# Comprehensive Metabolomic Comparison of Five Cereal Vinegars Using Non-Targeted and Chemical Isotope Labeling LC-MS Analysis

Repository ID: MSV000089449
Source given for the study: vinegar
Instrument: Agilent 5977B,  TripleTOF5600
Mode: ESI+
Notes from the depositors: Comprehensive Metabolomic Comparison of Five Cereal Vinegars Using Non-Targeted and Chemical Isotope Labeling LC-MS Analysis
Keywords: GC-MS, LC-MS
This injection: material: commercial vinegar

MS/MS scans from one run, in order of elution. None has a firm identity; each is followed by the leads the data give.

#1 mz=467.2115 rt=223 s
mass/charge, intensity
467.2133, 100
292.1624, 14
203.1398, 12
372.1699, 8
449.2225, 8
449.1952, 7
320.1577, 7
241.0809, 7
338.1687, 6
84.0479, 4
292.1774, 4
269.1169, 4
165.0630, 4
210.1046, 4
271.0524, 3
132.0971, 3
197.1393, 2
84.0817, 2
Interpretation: Losses from the precursor: C5H7NO3 to 338.1687. Low-mass fragments fit 84.0817 C5H10N+.

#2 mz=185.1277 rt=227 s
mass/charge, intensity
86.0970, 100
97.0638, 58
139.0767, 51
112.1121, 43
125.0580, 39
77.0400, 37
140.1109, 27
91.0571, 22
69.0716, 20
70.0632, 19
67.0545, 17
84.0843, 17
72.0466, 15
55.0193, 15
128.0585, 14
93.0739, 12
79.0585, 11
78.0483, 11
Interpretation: C9H17N2O2+; most likely C9H16N2O2 as [M+H]+. No structure assigned.

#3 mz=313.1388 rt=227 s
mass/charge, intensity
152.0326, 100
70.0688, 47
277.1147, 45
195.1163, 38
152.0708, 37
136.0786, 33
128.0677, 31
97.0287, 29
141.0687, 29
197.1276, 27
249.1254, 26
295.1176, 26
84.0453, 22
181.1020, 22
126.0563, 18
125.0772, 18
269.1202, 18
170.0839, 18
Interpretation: Losses from the precursor: CH2O2 + H2O to 249.1254. Low-mass fragments fit 84.0453 C4H6NO+.

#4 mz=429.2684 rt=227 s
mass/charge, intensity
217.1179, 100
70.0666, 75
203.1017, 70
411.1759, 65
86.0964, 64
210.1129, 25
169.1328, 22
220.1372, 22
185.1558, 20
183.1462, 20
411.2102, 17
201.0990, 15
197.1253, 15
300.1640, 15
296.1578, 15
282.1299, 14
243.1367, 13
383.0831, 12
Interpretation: Low-mass fragments fit 86.0964 C5H12N+.

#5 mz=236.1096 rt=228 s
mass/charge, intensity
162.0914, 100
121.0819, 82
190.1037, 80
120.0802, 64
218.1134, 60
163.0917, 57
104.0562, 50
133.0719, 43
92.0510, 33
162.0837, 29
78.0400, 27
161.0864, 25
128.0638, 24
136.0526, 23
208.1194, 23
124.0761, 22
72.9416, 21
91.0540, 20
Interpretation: Low-mass fragments fit 120.0802 C8H10N+, 91.0540 C7H7+.

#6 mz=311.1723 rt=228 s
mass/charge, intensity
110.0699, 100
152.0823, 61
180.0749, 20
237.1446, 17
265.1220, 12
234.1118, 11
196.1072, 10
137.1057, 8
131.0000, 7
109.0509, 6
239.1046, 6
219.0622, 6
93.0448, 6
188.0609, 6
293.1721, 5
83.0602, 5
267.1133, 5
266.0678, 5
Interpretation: Low-mass fragments fit 93.0448 C5H5N2+, 83.0602 C4H7N2+.

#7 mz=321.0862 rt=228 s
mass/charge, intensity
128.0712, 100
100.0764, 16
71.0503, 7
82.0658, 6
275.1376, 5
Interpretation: Formula candidates: C18H13N2O4+, score 0.50. Top candidate: [M+H]+ of C18H12N2O4. Low-mass fragments fit 128.0712 C6H10NO2+, 100.0764 C5H10NO+, 82.0658 C5H8N+, 71.0503 C4H7O+.

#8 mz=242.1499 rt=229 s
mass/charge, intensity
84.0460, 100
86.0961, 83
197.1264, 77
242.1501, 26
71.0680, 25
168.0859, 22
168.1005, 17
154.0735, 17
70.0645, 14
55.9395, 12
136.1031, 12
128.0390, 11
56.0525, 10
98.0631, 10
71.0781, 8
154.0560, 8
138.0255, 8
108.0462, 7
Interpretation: Best ion formula, uncertain: C11H20N3O3+. This scan alone may not settle the call. Much of the strong signal is not assigned to this ion.
